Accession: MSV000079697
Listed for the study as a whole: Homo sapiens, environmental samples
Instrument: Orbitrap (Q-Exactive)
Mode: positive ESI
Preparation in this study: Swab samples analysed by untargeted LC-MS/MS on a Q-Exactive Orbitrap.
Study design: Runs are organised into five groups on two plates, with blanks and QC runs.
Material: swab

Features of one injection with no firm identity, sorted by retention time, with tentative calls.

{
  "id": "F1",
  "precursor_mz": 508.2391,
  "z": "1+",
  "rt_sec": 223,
  "msms": [[89.060, 4], [101.060, 4, "C5H9O2+"], [111.044, 7, "C6H7O2+"], [129.055, 2], [133.086, 2], [155.070, 21, "C8H11O3+"], [156.074, 2], [173.081, 100, "C8H13O4+"], [174.084, 10], [217.107, 8, "C10H17O5+"], [345.154, 27, "C16H25O8+"], [346.157, 6], [473.200, 3]]
}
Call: Likely formula C22H34O12 ([M+NH4]+, ion C22H38NO12+). Class: Carboxylic acids and derivatives. Confidence 0.89.
Structure candidates for C22H34O12 [M+NH4]+, most likely first: 19% O=C(O)CCCCC(=O)OCCOC(=O)CCCCC(=O)OCCOC(=O)CCCCC(=O)O (in silico); 3% bis[2-[2-(4-oxobutanoyloxy)ethoxy]ethyl] hexanedioate, O=CCCC(=O)OCCOCCOC(=O)CCCCC(=O)OCCOCCOC(=O)CCC=O; 78% something else

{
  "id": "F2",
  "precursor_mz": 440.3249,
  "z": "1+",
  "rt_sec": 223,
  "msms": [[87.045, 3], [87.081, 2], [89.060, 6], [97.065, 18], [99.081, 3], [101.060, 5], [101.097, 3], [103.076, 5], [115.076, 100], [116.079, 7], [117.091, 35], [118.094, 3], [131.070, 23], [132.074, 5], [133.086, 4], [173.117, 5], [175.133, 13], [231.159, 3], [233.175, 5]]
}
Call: Low-mass fragments fit 117.091 C6H13O2+, 115.076 C6H11O2+, 103.076 C5H11O2+, 101.060 C5H9O2+, 97.065 C6H9O+, 89.060 C4H9O2+. Formula: undetermined. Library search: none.

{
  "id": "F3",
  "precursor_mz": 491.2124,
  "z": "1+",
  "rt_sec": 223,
  "msms": [[83.050, 3], [89.060, 5, "C4H9O2+"], [101.060, 4], [111.044, 10, "C6H7O2+"], [129.055, 3], [133.086, 3], [155.070, 26, "C8H11O3+"], [156.074, 3], [173.081, 100, "C8H13O4+"], [174.084, 10], [217.107, 8, "C10H17O5+"], [345.154, 25, "C16H25O8+"], [346.157, 5]]
}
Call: Likely formula C22H34O12 ([M+H]+, ion C22H35O12+). Class: Carboxylic acids and derivatives. Confidence 0.74.
Structure candidates for C22H34O12 [M+H]+, most likely first: 19% O=C(O)CCCCC(=O)OCCOC(=O)CCCCC(=O)OCCOC(=O)CCCCC(=O)O (in silico); 81% something else

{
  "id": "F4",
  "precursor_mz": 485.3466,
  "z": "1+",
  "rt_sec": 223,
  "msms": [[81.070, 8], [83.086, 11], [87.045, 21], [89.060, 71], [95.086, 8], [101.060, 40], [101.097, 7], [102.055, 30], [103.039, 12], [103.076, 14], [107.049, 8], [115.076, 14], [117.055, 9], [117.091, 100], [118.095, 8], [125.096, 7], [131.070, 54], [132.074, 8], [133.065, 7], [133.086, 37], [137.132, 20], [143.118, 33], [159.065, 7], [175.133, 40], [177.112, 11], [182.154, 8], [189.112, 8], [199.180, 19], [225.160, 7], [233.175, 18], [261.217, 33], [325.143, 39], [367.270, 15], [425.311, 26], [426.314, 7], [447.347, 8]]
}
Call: Low-mass fragments fit 137.132 C10H17+, 125.096 C8H13O+, 117.091 C6H13O2+, 117.055 C5H9O3+, 115.076 C6H11O2+, 107.049 C7H7O+, 103.076 C5H11O2+, 103.039 C4H7O3+, 102.055 C4H8NO2+, 101.097 C6H13O+, 101.060 C5H9O2+, 95.086 C7H11+, 89.060 C4H9O2+, 87.045 C4H7O2+, 83.086 C6H11+, 81.070 C6H9+. Formula: undetermined. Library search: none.

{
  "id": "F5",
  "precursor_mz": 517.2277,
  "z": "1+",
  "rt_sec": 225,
  "msms": [[83.050, 6, "C5H7O+"], [83.086, 2], [87.045, 2], [89.060, 8, "C4H9O2+"], [101.060, 5, "C5H9O2+"], [111.044, 18, "C6H7O2+"], [127.075, 3], [129.055, 4, "C6H9O3+"], [133.086, 4], [155.070, 48, "C8H11O3+"], [156.074, 5], [173.081, 100, "C8H13O4+"], [174.084, 10], [217.107, 5, "C10H17O5+"], [345.154, 4], [517.226, 5, "precursor"]]
}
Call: Likely formula C24H36O12 ([M+H]+, ion C24H37O12+). Class: Carboxylic acids and derivatives. Confidence 0.81.
Structure candidates for C24H36O12 [M+H]+, most likely first: 20% O=C1CCCCC(=O)OCCOC(=O)CCCCC(=O)OCCOC(=O)CCCCC(=O)OCCO1 (in silico); 80% something else

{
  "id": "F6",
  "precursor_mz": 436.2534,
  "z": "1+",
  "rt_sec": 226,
  "msms": [[83.086, 32, "C6H11+"], [87.045, 6, "C4H7O2+"], [89.060, 17, "C4H9O2+"], [97.065, 6, "C6H9O+"], [97.102, 22, "C7H13+"], [101.060, 43, "C5H9O2+"], [103.076, 19, "C5H11O2+"], [107.086, 8, "C8H11+"], [111.044, 8, "C6H7O2+"], [111.081, 19, "C7H11O+"], [115.076, 15, "C6H11O2+"], [117.091, 7, "C6H13O2+"], [125.096, 36, "C8H13O+"], [129.055, 12, "C6H9O3+"], [131.070, 100], [133.086, 9], [147.065, 8, "C6H11O4+"], [157.086, 19, "C8H13O3+"], [171.102, 11, "C9H15O3+"], [175.096, 40, "C8H15O4+"], [187.096, 9, "C9H15O4+"], [189.112, 47, "C9H17O4+"], [201.112, 18, "C10H17O4+"], [202.107, 11], [213.112, 56, "C11H17O4+"], [214.115, 8], [227.128, 69, "C12H19O4+"], [228.131, 10], [231.123, 74, "C11H19O5+"], [232.126, 12], [245.138, 81, "C12H21O5+"], [246.142, 13], [383.206, 19, "C20H31O7+ (2 H2O + NH3 lost)"], [384.210, 5], [401.217, 54, "C20H33O8+ (H2O + NH3 lost)"], [402.220, 16]]
}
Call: Best ion formula, uncertain: C20H38NO9+.

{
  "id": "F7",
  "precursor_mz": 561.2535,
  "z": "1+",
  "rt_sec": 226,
  "msms": [[80.055, 5], [81.070, 3], [83.050, 10, "C5H7O+"], [83.086, 8, "C6H11+"], [85.065, 4], [87.045, 15, "C4H7O2+"], [89.060, 54, "C4H9O2+"], [101.060, 9, "C5H9O2+"], [101.096, 4, "C6H13O+"], [102.068, 5], [103.039, 8, "C4H7O3+"], [103.076, 4], [111.044, 21, "C6H7O2+"], [111.081, 3], [113.060, 4, "C6H9O2+"], [117.091, 3], [125.096, 3], [127.075, 6, "C7H11O2+"], [129.055, 7, "C6H9O3+"], [131.070, 3], [133.086, 24], [143.118, 4], [145.122, 4, "C8H17O2+"], [155.070, 100, "C8H11O3+"], [156.074, 10], [173.081, 54, "C8H13O4+"], [174.084, 6], [177.112, 8], [199.096, 7, "C10H15O4+"], [213.110, 3], [217.107, 71, "C10H17O5+"], [218.110, 9], [227.127, 4], [345.153, 3], [389.181, 3], [561.250, 9, "precursor"]]
}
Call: Best ion formula, uncertain: C26H41O13+. Another ion of the same compound would help confirm this. Confidence 0.53.

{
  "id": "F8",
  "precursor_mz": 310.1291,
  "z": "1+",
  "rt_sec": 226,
  "msms": [[79.055, 6, "C6H7+"], [81.070, 15, "C6H9+"], [83.086, 53, "C6H11+"], [84.089, 4], [93.070, 4], [95.086, 5, "C7H11+"], [99.081, 3], [101.096, 8, "C6H13O+"], [107.086, 5, "C8H11+"], [109.102, 4, "C8H13+"], [117.070, 5, "C9H9+"], [121.101, 4], [123.081, 5, "C8H11O+"], [125.096, 4], [131.049, 9, "C9H7O+"], [133.028, 8, "C8H5O2+"], [133.101, 3], [143.086, 4, "C11H11+"], [145.065, 6, "C10H9O+"], [145.101, 8, "C11H13+"], [148.039, 7, "C8H6NO2+"], [149.023, 100, "C8H5O3+"], [150.027, 11], [157.101, 3], [166.050, 5, "C8H8NO3+"], [167.034, 18, "C8H7O4+"], [167.086, 4], [171.080, 3], [185.096, 6, "C13H13O+"], [213.091, 6, "C14H13O2+ (CH7NO4 lost)"], [231.101, 68, "C14H15O3+ (CH5NO3 lost)"], [232.105, 14], [249.112, 3], [275.201, 4], [292.118, 8, "C15H18NO5+ (H2O lost)"], [293.211, 4]]
}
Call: Best ion formula, uncertain: C15H20NO6+. This spectrum alone may not be enough to confirm it. Confidence 0.52.

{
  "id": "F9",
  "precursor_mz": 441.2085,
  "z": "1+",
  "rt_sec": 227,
  "msms": [[79.055, 2, "C6H7+"], [80.055, 2], [81.070, 4, "C6H9+"], [83.086, 4, "C6H11+"], [87.045, 6, "C4H7O2+"], [89.060, 19, "C4H9O2+"], [93.070, 2, "C7H9+"], [95.086, 4, "C7H11+"], [97.065, 5, "C6H9O+"], [97.102, 2, "C7H13+"], [99.045, 2, "C5H7O2+"], [101.060, 5, "C5H9O2+"], [103.039, 3, "C4H7O3+"], [103.076, 3, "C5H11O2+"], [107.086, 3, "C8H11+"], [109.065, 2, "C7H9O+"], [109.102, 2, "C8H13+"], [111.081, 2, "C7H11O+"], [115.076, 15, "C6H11O2+"], [117.091, 12, "C6H13O2+"], [121.101, 2, "C9H13+"], [125.096, 4, "C8H13O+"], [131.070, 5], [133.086, 9], [135.081, 2, "C9H11O+"], [137.132, 2, "C10H17+"], [143.120, 3], [175.097, 2, "C8H15O4+"], [175.133, 4, "C9H19O3+"], [177.114, 2], [189.115, 3], [197.078, 5, "C8H14NaO4+"], [211.094, 6, "C9H16NaO4+"], [253.105, 4, "C11H18NaO5+"], [267.120, 4, "C12H20NaO5+"], [441.209, 100, "precursor"]]
}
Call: Best ion formula, uncertain: C20H34NaO9+. Confidence 0.59.

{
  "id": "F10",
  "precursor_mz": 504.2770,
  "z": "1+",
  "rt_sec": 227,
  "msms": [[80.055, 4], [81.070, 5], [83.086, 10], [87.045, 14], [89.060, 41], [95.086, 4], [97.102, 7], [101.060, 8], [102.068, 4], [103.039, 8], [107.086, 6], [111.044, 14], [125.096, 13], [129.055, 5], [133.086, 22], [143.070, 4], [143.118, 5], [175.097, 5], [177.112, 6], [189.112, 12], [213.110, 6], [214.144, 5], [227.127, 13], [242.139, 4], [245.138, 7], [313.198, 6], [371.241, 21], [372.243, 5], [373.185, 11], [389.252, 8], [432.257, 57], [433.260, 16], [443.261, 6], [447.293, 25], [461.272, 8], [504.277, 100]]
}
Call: Neutral losses: HNCO to 461.272. Low-mass fragments fit 143.118 C7H15N2O+, 129.055 C6H9O3+, 125.096 C8H13O+, 111.044 C6H7O2+, 107.086 C8H11+, 103.039 C4H7O3+, 101.060 C5H9O2+, 97.102 C7H13+, 95.086 C7H11+, 89.060 C4H9O2+, 87.045 C4H7O2+, 83.086 C6H11+, 81.070 C6H9+. Formula: undetermined. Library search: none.

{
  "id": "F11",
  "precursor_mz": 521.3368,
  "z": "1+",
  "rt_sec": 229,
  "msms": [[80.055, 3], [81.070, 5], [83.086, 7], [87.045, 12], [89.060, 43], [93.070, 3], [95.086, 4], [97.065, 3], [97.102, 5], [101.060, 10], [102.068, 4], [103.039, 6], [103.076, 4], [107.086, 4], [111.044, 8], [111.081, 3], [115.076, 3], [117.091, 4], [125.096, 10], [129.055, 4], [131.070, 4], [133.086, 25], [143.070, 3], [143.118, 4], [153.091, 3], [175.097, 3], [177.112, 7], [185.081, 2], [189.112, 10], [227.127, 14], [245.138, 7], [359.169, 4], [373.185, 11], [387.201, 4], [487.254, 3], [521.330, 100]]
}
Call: Low-mass fragments fit 143.118 C7H15N2O+, 129.055 C6H9O3+, 125.096 C8H13O+, 117.091 C6H13O2+, 115.076 C6H11O2+, 111.081 C7H11O+, 111.044 C6H7O2+, 107.086 C8H11+, 103.076 C5H11O2+, 103.039 C4H7O3+, 101.060 C5H9O2+, 97.102 C7H13+, 97.065 C6H9O+, 95.086 C7H11+, 93.070 C7H9+, 89.060 C4H9O2+, 87.045 C4H7O2+, 83.086 C6H11+, 81.070 C6H9+. Formula: undetermined. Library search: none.

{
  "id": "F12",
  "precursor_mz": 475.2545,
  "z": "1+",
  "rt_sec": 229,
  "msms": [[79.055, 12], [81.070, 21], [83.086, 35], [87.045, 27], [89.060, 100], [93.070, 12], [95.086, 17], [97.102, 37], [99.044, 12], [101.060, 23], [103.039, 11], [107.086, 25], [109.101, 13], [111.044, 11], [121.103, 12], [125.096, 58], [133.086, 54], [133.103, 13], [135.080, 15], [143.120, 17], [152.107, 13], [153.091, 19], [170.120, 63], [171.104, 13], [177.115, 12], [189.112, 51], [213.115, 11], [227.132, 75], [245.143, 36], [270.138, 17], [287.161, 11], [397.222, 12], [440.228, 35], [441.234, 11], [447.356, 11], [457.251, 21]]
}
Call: Low-mass fragments fit 125.096 C8H13O+, 111.044 C6H7O2+, 109.101 C8H13+, 107.086 C8H11+, 103.039 C4H7O3+, 101.060 C5H9O2+, 99.044 C5H7O2+, 97.102 C7H13+, 95.086 C7H11+, 93.070 C7H9+, 89.060 C4H9O2+, 87.045 C4H7O2+, 83.086 C6H11+, 81.070 C6H9+, 79.055 C6H7+. Formula: undetermined. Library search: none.

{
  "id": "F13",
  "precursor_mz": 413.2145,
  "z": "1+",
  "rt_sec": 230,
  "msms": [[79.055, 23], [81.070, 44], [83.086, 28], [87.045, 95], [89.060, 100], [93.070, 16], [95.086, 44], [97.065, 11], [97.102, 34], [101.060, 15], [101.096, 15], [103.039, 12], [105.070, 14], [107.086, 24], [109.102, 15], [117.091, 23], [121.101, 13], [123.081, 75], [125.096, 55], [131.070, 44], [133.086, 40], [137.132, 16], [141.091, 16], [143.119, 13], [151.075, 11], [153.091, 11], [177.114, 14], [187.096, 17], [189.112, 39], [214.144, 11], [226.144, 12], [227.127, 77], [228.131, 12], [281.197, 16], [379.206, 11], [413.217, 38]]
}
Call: Low-mass fragments fit 137.132 C10H17+, 125.096 C8H13O+, 123.081 C8H11O+, 121.101 C9H13+, 117.091 C6H13O2+, 109.102 C8H13+, 107.086 C8H11+, 105.070 C8H9+, 103.039 C4H7O3+, 101.096 C6H13O+, 101.060 C5H9O2+, 97.102 C7H13+, 97.065 C6H9O+, 95.086 C7H11+, 93.070 C7H9+, 89.060 C4H9O2+, 87.045 C4H7O2+, 83.086 C6H11+, 81.070 C6H9+, 79.055 C6H7+. Tentative formulas, best first: C19H34NaO8+ (score 0.26, explains 100%). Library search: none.

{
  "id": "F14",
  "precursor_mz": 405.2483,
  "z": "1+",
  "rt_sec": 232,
  "msms": [[79.055, 15, "C6H7+"], [81.070, 14, "C6H9+"], [83.086, 34, "C6H11+"], [87.044, 7, "C4H7O2+"], [89.060, 12, "C4H9O2+"], [93.070, 6, "C7H9+"], [95.086, 7, "C7H11+"], [97.102, 74, "C7H13+"], [98.105, 6], [101.060, 12, "C5H9O2+"], [101.097, 7, "C6H13O+"], [107.086, 24, "C8H11+"], [111.044, 6, "C6H7O2+"], [114.092, 6], [125.096, 100, "C8H13O+"], [126.100, 9], [135.080, 8, "C9H11O+"], [143.107, 14, "C8H15O2+"], [153.091, 11, "C9H13O2+"], [158.081, 9], [171.101, 17, "C9H15O3+"], [189.112, 80, "C9H17O4+"], [190.115, 10], [199.133, 9, "C11H19O3+"], [217.143, 39, "C11H21O4+"], [218.147, 6], [227.127, 43, "C12H19O4+"], [228.131, 6], [245.138, 44, "C12H21O5+"], [246.141, 8], [285.206, 17, "C16H29O4+"], [286.209, 6], [369.227, 25, "C20H33O6+ (2 H2O lost)"], [370.231, 7], [387.237, 78, "C20H35O7+ (H2O lost)"], [388.241, 23]]
}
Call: Best ion formula, uncertain: C20H37O8+.

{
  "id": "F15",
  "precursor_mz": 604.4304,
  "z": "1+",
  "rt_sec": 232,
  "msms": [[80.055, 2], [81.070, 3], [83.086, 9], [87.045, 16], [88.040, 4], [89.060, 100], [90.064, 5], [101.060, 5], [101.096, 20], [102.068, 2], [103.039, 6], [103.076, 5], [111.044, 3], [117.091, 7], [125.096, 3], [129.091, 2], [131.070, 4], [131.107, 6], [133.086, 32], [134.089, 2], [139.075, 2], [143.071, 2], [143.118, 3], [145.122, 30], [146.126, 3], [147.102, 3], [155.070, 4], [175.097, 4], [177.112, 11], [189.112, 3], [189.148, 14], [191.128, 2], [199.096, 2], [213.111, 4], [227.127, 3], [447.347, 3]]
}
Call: Low-mass fragments fit 117.091 C6H13O2+, 103.076 C5H11O2+, 103.039 C4H7O3+, 101.096 C6H13O+, 101.060 C5H9O2+, 89.060 C4H9O2+, 87.045 C4H7O2+, 83.086 C6H11+. Tentative formulas, best first: C30H64NNaO7P+ (score 0.09, explains 97%). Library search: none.

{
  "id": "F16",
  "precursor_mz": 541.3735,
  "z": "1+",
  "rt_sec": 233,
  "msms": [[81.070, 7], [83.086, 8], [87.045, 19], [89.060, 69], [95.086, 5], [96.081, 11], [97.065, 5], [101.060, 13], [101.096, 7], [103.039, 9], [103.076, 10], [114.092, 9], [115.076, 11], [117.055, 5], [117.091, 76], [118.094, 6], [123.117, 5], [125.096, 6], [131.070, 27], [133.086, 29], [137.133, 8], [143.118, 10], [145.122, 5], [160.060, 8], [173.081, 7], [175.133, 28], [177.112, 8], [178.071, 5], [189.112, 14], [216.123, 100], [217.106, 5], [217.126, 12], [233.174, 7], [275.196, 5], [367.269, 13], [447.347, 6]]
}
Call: Low-mass fragments fit 137.133 C10H17+, 123.117 C9H15+, 117.091 C6H13O2+, 115.076 C6H11O2+, 114.092 C6H12NO+, 103.076 C5H11O2+, 103.039 C4H7O3+, 101.096 C6H13O+, 101.060 C5H9O2+, 97.065 C6H9O+, 96.081 C6H10N+, 95.086 C7H11+, 89.060 C4H9O2+, 87.045 C4H7O2+, 83.086 C6H11+, 81.070 C6H9+. Formula: undetermined. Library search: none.
